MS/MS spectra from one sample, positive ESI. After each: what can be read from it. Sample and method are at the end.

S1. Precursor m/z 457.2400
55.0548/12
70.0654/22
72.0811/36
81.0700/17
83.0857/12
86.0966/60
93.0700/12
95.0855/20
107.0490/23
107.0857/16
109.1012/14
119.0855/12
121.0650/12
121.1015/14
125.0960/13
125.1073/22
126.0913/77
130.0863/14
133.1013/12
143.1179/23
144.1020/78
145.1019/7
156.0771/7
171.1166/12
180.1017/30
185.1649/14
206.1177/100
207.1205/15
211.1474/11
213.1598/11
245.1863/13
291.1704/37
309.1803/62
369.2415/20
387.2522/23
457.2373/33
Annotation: Ion formula probably C19H33N6O7+. The call may need more than this one scan. Estimated probability 0.54. RT = 170 s.
Fragment ions: 55.0548 C4H7+ | 70.0654 C4H8N+ | 72.0811 C4H10N+ | 81.0700 C6H9+ | 83.0857 C6H11+ | 86.0966 C5H12N+ | 93.0700 C7H9+ | 95.0855 C7H11+ | 107.0490 C7H7O+ | 107.0857 C8H11+ | 109.1012 C8H13+ | 119.0855 C9H11+ | 121.0650 C8H9O+ | 121.1015 C9H13+ | 125.0960 C8H13O+ | 125.1073 C7H13N2+ | 126.0913 C7H12NO+ | 130.0863 C6H12NO2+ | 133.1013 C10H13+ | 143.1179 C7H15N2O+ | 144.1020 C7H14NO2+ | 145.1019 C11H13+ | 156.0771 C6H10N3O2+ | 171.1166 C13H15+ | 180.1017 C10H14NO2+ | 185.1649 C10H21N2O+ | 206.1177 C12H16NO2+ | 213.1598 C11H21N2O2+ | 245.1863 C12H25N2O3+ | 291.1704 C16H23N2O3+ | 309.1803 C16H25N2O4+ | 457.2373 C19H33N6O7+ (precursor)

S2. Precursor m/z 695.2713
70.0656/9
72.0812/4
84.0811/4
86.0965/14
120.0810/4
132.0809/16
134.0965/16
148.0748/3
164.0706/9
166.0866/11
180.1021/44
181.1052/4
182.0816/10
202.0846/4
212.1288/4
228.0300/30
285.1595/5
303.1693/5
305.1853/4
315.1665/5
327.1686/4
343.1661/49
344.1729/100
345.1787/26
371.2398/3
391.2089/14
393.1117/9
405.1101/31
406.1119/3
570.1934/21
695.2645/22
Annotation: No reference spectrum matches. No formula scored well. Small ions: 134.0965 C9H12N+, 132.0809 C9H10N+, 86.0965 C5H12N+, 70.0656 C4H8N+. RT = 171 s

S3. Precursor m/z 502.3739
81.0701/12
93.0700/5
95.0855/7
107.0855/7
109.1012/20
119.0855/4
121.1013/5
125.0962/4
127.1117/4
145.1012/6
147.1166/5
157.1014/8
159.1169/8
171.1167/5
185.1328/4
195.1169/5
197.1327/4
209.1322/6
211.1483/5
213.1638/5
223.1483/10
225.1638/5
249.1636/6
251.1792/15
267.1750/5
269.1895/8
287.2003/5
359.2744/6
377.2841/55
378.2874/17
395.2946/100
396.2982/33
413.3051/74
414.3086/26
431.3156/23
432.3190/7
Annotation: C27H52NO7+; most likely C27H48O7 as [M+NH4]+. No structure assigned. RT = 171 s

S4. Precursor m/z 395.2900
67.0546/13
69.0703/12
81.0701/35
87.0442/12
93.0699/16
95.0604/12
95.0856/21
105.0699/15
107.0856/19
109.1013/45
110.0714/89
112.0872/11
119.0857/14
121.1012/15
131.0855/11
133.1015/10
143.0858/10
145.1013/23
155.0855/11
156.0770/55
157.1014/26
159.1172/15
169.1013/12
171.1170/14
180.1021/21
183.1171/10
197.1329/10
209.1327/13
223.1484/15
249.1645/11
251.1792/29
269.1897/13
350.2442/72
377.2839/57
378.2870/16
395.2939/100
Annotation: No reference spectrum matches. No formula scored well. Small ions: 171.1170 C13H15+, 169.1013 C13H13+, 159.1172 C12H15+, 157.1014 C12H13+, 155.0855 C12H11+, 145.1013 C11H13+, 143.0858 C11H11+, 133.1015 C10H13+, 131.0855 C10H11+, 121.1012 C9H13+, 119.0857 C9H11+, 109.1013 C8H13+, 107.0856 C8H11+, 105.0699 C8H9+, 95.0856 C7H11+, 95.0604 C5H7N2+, 93.0699 C7H9+, 87.0442 C4H7O2+, 81.0701 C6H9+, 69.0703 C5H9+, 67.0546 C5H7+. RT = 171 s

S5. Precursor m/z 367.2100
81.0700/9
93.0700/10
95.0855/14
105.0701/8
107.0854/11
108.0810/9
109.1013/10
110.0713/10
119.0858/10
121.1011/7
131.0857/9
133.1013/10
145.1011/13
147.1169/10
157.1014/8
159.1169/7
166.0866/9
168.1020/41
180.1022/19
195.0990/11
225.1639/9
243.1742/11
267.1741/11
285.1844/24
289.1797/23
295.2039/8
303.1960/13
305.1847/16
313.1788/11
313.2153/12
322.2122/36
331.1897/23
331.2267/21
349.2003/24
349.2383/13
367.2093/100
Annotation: C20H31O6+; most likely C20H30O6 as [M+H]+. No structure assigned. A better scan would help confirm this. Estimated probability 0.73. RT = 172 s.
Fragment ions: 81.0700 C6H9+ | 93.0700 C7H9+ | 95.0855 C7H11+ | 105.0701 C8H9+ | 107.0854 C8H11+ | 109.1013 C8H13+ | 119.0858 C9H11+ | 121.1011 C9H13+ | 131.0857 C10H11+ | 133.1013 C10H13+ | 145.1011 C11H13+ | 147.1169 C11H15+ | 157.1014 C12H13+ | 159.1169 C12H15+ | 225.1639 C17H21+ | 243.1742 C17H23O+ | 267.1741 C19H23O+ | 285.1844 C19H25O2+ (CH6O4 lost) | 289.1797 C18H25O3+ (C2H6O3 lost) | 303.1960 C19H27O3+ (CH2O2 + H2O lost) | 313.1788 C20H25O3+ (3 H2O lost) | 322.2122 C19H30O4+• | 331.1897 C20H27O4+ (2 H2O lost) | 349.2003 C20H29O5+ (H2O lost) | 367.2093 C20H31O6+ (precursor)

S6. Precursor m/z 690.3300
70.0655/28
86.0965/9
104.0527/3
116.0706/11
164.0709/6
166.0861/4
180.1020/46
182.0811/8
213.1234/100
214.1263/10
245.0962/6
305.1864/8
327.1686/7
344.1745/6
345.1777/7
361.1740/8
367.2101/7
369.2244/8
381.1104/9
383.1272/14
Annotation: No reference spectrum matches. No formula scored well. Small ions: 116.0706 C5H10NO2+, 86.0965 C5H12N+, 70.0655 C4H8N+. RT = 172 s

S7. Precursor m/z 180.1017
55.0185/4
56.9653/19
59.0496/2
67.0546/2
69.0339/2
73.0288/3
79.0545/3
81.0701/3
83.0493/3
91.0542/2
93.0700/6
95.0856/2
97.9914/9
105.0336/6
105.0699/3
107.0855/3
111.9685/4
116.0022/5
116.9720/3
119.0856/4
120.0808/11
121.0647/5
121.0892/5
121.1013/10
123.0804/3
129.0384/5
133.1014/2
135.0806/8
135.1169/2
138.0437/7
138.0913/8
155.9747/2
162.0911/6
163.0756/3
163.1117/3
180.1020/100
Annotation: Composition C10H14NO2+; not identified further. Possibly formed in the source. Estimated probability 0.99. RT = 173 s.
Fragment ions: 55.0185 C3H3O+ | 59.0496 C3H7O+ | 67.0546 C5H7+ | 69.0339 C4H5O+ | 73.0288 C3H5O2+ | 79.0545 C6H7+ | 81.0701 C6H9+ (C4H5NO2 lost) | 83.0493 C5H7O+ (C5H7NO lost) | 91.0542 C7H7+ (C3H7NO2 lost) | 93.0700 C7H9+ (C3H5NO2 lost) | 95.0856 C7H11+ (C3H3NO2 lost) | 105.0336 C7H5O+ (C3H9NO lost) | 105.0699 C8H9+ (C2H5NO2 lost) | 107.0855 C8H11+ (C2H3NO2 lost) | 119.0856 C9H11+ (CH3NO2 lost) | 120.0808 C8H10N+ (C2H4O2 lost) | 121.0647 C8H9O+ (C2H5NO lost) | 121.0892 C8H11N+• | 121.1013 C9H13+ (CHNO2 lost) | 123.0804 C8H11O+ (C2H3NO lost) | 135.0806 C9H11O+ (CH3NO lost) | 138.0913 C8H12NO+ (C2H2O lost) | 162.0911 C10H12NO+ (H2O lost) | 163.0756 C10H11O2+ (NH3 lost) | 180.1020 C10H14NO2+ (precursor)

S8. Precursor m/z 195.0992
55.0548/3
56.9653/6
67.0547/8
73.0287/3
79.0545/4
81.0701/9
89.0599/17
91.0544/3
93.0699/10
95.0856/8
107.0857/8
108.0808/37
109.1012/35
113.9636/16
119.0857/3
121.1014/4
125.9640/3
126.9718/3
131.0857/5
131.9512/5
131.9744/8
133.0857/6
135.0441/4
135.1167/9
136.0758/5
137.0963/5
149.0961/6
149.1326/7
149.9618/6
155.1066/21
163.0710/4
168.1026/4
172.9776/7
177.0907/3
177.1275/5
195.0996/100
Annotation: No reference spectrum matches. No formula scored well. Small ions: 109.1012 C8H13+, 95.0856 C7H11+, 89.0599 C4H9O2+, 81.0701 C6H9+, 73.0287 C3H5O2+, 67.0547 C5H7+, 55.0548 C4H7+. RT = 174 s

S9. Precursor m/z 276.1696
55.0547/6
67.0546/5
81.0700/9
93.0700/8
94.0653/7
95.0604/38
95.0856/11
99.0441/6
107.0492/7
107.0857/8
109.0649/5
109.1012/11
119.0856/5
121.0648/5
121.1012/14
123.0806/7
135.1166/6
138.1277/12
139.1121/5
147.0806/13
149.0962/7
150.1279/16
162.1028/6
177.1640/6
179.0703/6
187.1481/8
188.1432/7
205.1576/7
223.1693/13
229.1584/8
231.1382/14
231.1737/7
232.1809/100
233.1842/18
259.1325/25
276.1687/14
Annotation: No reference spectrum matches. No formula scored well. Neutral losses: CO2 to 232.1809. Small ions: 150.1279 C10H16N+, 138.1277 C9H16N+, 135.1166 C10H15+, 121.1012 C9H13+, 119.0856 C9H11+, 109.1012 C8H13+, 107.0857 C8H11+, 95.0856 C7H11+, 95.0604 C5H7N2+, 94.0653 C6H8N+, 93.0700 C7H9+, 81.0700 C6H9+, 55.0547 C4H7+. RT = 175 s

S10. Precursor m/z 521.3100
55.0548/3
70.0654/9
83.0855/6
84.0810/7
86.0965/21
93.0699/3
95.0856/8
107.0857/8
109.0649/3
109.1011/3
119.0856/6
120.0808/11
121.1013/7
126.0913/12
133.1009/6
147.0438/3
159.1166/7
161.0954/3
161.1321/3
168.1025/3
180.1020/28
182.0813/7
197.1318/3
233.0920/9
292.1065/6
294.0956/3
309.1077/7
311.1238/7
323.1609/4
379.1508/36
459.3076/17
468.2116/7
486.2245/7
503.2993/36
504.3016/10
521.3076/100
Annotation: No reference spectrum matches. Formula candidates: C30H41N4O4+ (80% of fragment height). Neutral losses: H2O to 503.2993. Small ions: 161.1321 C12H17+, 159.1166 C12H15+, 133.1009 C10H13+, 121.1013 C9H13+, 120.0808 C8H10N+, 119.0856 C9H11+, 109.1011 C8H13+, 107.0857 C8H11+, 95.0856 C7H11+, 93.0699 C7H9+, 86.0965 C5H12N+, 84.0810 C5H10N+, 83.0855 C6H11+, 70.0654 C4H8N+, 55.0548 C4H7+. RT = 175 s

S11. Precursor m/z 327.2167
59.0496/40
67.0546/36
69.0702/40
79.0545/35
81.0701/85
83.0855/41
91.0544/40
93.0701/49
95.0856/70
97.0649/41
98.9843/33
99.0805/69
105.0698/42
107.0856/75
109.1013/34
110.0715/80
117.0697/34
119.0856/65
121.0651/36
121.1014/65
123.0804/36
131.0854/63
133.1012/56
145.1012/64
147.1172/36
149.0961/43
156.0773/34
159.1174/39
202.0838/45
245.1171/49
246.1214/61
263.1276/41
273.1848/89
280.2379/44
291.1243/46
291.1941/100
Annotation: Ion formula probably C18H31O5+. Estimated probability 0.76. RT = 175 s.
Fragment ions: 59.0496 C3H7O+ | 67.0546 C5H7+ | 69.0702 C5H9+ | 79.0545 C6H7+ | 81.0701 C6H9+ | 83.0855 C6H11+ | 91.0544 C7H7+ | 93.0701 C7H9+ | 95.0856 C7H11+ | 97.0649 C6H9O+ | 99.0805 C6H11O+ | 105.0698 C8H9+ | 107.0856 C8H11+ | 109.1013 C8H13+ | 117.0697 C9H9+ | 119.0856 C9H11+ | 121.0651 C8H9O+ | 121.1014 C9H13+ | 123.0804 C8H11O+ | 131.0854 C10H11+ | 133.1012 C10H13+ | 145.1012 C11H13+ | 147.1172 C11H15+ | 149.0961 C10H13O+ | 159.1174 C12H15+ | 273.1848 C18H25O2+ (3 H2O lost) | 291.1941 C18H27O3+ (2 H2O lost)

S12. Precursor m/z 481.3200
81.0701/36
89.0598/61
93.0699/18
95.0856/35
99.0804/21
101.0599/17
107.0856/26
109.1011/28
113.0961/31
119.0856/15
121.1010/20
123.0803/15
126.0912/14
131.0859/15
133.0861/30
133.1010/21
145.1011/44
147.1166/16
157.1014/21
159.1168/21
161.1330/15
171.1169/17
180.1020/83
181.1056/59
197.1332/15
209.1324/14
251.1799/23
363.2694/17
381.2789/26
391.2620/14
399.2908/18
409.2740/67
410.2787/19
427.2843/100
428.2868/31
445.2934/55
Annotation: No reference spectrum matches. No formula scored well. Small ions: 171.1169 C13H15+, 161.1330 C12H17+, 159.1168 C12H15+, 157.1014 C12H13+, 147.1166 C11H15+, 145.1011 C11H13+, 133.1010 C10H13+, 131.0859 C10H11+, 121.1010 C9H13+, 119.0856 C9H11+, 109.1011 C8H13+, 107.0856 C8H11+, 95.0856 C7H11+, 93.0699 C7H9+, 89.0598 C4H9O2+, 81.0701 C6H9+. RT = 176 s

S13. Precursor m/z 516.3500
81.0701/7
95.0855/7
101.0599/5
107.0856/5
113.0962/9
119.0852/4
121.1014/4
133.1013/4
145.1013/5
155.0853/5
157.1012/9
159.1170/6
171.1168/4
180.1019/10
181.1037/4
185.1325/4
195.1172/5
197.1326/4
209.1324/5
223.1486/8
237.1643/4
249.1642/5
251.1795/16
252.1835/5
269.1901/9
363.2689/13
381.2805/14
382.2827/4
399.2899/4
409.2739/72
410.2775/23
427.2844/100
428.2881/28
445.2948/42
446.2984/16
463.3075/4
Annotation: C27H50NO8+; most likely C27H46O8 as [M+NH4]+. No structure assigned. Likely class: Steroids and steroid derivatives. Estimated probability 0.87. RT = 176 s.
Fragment ions: 81.0701 C6H9+ | 95.0855 C7H11+ | 101.0599 C5H9O2+ | 107.0856 C8H11+ | 113.0962 C7H13O+ | 119.0852 C9H11+ | 145.1013 C11H13+ | 155.0853 C12H11+ | 157.1012 C12H13+ | 159.1170 C12H15+ | 171.1168 C13H15+ | 180.1019 C10H14NO2+ | 185.1325 C14H17+ | 195.1172 C15H15+ | 197.1326 C15H17+ | 209.1324 C16H17+ | 223.1486 C17H19+ | 249.1642 C19H21+ | 251.1795 C19H23+ | 269.1901 C19H25O+ | 381.2805 C26H37O2+ | 427.2844 C27H39O4+ (H11NO4 lost) | 445.2948 C27H41O5+ (H9NO3 lost)

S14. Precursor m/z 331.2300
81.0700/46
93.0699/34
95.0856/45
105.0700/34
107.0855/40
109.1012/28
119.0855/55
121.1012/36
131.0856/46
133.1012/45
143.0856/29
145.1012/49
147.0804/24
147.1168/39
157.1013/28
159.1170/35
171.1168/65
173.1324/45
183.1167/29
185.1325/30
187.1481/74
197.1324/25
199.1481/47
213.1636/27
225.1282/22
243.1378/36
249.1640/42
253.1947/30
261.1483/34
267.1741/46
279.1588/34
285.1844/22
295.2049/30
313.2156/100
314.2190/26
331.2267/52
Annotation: Ion formula probably C21H31O3+. Estimated probability 0.80. RT = 177 s.
Fragment ions: 81.0700 C6H9+ | 93.0699 C7H9+ | 95.0856 C7H11+ | 105.0700 C8H9+ | 107.0855 C8H11+ | 109.1012 C8H13+ | 119.0855 C9H11+ | 121.1012 C9H13+ | 131.0856 C10H11+ | 133.1012 C10H13+ | 143.0856 C11H11+ | 145.1012 C11H13+ | 147.0804 C10H11O+ | 147.1168 C11H15+ | 157.1013 C12H13+ | 159.1170 C12H15+ | 171.1168 C13H15+ | 173.1324 C13H17+ | 183.1167 C14H15+ | 185.1325 C14H17+ | 187.1481 C14H19+ | 197.1324 C15H17+ | 199.1481 C15H19+ | 213.1636 C16H21+ | 243.1378 C16H19O2+ (C5H12O lost) | 249.1640 C19H21+ (C2H10O3 lost) | 253.1947 C19H25+ (C2H6O3 lost) | 261.1483 C16H21O3+ (C5H10 lost) | 267.1741 C19H23O+ (C2H8O2 lost) | 285.1844 C19H25O2+ (C2H6O lost) | 295.2049 C21H27O+ (2 H2O lost) | 313.2156 C21H29O2+ (H2O lost) | 331.2267 C21H31O3+ (precursor)

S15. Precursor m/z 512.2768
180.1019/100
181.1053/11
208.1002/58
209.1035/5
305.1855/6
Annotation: Ion formula probably C25H42N3O6S+. Estimated probability 0.50. RT = 177 s.
Fragment ions: 180.1019 C10H14NO2+ | 208.1002 C8H18NO3S+ | 305.1855 C17H25N2O3+

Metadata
Organism or sample type: Rattus norvegicus
Instrument: Q Exactive
Sample metadata: material: feces
Title: ONR RatStudy
Keywords: Sleep Deprivation
